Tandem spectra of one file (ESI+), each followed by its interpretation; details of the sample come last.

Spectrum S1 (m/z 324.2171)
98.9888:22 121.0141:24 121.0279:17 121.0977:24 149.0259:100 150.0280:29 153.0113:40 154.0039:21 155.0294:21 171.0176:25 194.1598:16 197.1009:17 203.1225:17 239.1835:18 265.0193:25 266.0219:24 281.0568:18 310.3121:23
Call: Best ion formula, uncertain: C18H30NO4+. Some main peaks are unassigned, so the spectrum may be mixed. RT 6.5 min.

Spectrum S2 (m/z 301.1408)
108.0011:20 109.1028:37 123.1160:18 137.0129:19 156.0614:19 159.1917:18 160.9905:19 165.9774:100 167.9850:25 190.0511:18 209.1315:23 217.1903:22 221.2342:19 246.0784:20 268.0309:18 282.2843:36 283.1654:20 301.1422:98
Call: Ion formula C16H22NaO4+; adduct and structure open. This ion alone may not settle the call. Some main peaks are unassigned, so the spectrum may be mixed. RT 6.4 min.

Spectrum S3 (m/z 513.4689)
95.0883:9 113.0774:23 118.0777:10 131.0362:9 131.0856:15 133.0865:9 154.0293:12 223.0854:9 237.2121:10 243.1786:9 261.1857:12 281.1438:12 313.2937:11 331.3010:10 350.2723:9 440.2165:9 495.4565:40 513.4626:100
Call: By mass alone: 131.0856 C10H11+. No formula scored well. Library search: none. RT 6.5 min.

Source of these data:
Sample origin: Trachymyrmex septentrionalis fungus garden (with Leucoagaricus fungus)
Acquired on: maXis
Setting: Georgia (colony collection site)
Method: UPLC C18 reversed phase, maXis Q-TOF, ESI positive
Extract: dichloromethane-methanol 2:1
Health: healthy
Material: fungus garden
Latitude and longitude as deposited: 33.08 N, 81.77 W
Dataset: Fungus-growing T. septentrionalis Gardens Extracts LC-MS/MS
Keywords: Trachymyrmex septentrionalis
